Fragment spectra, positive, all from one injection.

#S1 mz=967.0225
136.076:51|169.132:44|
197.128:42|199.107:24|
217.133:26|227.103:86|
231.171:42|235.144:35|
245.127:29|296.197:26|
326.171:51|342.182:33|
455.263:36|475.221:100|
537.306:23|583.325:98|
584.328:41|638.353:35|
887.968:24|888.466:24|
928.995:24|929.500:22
Low-mass fragments fit 136.076 C8H10NO+. No formula scored well. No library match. tR 5.2 min.

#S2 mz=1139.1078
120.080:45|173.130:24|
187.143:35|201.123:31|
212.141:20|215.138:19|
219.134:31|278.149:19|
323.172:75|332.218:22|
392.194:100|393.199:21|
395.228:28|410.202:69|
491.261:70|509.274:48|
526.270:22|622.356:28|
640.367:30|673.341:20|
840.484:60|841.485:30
Low-mass fragments fit 120.080 C8H10N+. No formula scored well. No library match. tR 5.3 min.

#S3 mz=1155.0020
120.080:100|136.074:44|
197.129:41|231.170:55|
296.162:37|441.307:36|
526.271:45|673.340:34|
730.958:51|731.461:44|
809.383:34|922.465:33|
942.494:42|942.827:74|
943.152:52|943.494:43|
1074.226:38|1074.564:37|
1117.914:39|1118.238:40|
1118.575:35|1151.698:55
Low-mass fragments fit 120.080 C8H10N+. No formula scored well. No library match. tR 5.4 min.

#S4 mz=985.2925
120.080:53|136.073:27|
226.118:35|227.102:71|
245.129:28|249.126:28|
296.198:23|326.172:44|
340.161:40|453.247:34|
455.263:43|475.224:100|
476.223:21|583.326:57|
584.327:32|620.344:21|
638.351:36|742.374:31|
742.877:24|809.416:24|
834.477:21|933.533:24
Low-mass fragments fit 120.080 C8H10N+. No formula scored well. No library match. tR 5.5 min.

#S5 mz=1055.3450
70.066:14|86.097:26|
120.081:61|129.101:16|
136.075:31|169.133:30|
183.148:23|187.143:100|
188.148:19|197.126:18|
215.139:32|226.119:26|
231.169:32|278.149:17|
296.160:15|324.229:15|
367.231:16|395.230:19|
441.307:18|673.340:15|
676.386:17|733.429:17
Low-mass fragments fit 120.081 C8H10N+, 86.097 C5H12N+, 70.066 C4H8N+. No formula scored well. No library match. tR 5.5 min.

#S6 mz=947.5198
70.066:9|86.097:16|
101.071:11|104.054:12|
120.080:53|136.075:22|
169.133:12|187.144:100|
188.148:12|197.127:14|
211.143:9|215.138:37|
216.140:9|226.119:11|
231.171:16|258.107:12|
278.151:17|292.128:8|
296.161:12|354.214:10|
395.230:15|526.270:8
Low-mass fragments fit 120.080 C8H10N+, 101.071 C4H9N2O+, 86.097 C5H12N+. No formula scored well. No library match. tR 5.6 min.

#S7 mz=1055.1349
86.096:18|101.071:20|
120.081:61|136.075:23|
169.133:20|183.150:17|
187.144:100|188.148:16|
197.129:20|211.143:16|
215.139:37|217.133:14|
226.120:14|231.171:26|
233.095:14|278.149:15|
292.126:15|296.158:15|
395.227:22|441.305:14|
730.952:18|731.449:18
Low-mass fragments fit 120.081 C8H10N+, 101.071 C4H9N2O+, 86.096 C5H12N+. No formula scored well. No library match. tR 5.6 min.

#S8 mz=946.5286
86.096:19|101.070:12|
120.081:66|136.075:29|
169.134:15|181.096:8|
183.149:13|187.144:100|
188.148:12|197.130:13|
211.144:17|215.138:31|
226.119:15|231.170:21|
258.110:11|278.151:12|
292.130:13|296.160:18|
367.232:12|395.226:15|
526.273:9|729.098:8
Low-mass fragments fit 169.134 C9H17N2O+, 120.081 C8H10N+, 86.096 C5H12N+. No formula scored well. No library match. tR 5.6 min.

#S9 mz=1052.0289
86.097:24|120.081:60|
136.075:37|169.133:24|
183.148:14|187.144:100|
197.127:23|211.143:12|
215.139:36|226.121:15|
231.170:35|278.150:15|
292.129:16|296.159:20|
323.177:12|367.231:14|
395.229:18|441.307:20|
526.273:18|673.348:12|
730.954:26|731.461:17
Low-mass fragments fit 169.133 C9H17N2O+, 120.081 C8H10N+. No formula scored well. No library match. tR 5.6 min.

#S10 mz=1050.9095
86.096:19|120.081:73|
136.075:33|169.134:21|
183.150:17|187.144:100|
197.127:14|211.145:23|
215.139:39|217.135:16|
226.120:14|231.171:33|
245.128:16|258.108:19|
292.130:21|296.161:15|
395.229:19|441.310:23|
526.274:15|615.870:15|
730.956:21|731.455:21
Low-mass fragments fit 169.134 C9H17N2O+, 120.081 C8H10N+, 86.096 C5H12N+. No formula scored well. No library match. tR 5.6 min.

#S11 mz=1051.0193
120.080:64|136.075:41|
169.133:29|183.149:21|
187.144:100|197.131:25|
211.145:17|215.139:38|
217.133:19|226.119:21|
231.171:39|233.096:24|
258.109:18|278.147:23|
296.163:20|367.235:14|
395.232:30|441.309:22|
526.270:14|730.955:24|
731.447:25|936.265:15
Low-mass fragments fit 120.080 C8H10N+. No formula scored well. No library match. tR 5.6 min.

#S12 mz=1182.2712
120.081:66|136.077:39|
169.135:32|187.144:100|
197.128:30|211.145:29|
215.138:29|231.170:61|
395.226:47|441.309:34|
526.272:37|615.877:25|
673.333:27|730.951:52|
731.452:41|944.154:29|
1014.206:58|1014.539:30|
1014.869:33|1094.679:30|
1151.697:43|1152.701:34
Low-mass fragments fit 120.081 C8H10N+. No formula scored well. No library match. tR 5.6 min.

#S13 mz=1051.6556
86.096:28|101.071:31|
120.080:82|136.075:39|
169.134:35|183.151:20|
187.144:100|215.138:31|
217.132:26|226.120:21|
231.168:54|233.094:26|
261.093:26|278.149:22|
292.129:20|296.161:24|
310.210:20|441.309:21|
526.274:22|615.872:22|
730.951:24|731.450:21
Low-mass fragments fit 169.134 C9H17N2O+, 120.080 C8H10N+, 101.071 C4H9N2O+. No formula scored well. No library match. tR 5.7 min.

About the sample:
Source given for the study: food metagenome
Instrument: maXis
Study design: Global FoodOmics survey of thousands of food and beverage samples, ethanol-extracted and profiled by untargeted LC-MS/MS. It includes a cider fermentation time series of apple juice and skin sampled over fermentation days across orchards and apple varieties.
This injection: extract: ethanol-water; method: C18 reverse phase, positive ESI, maXis Impact HD; material: food
Study: GFOP - Food - Plate1-26;28
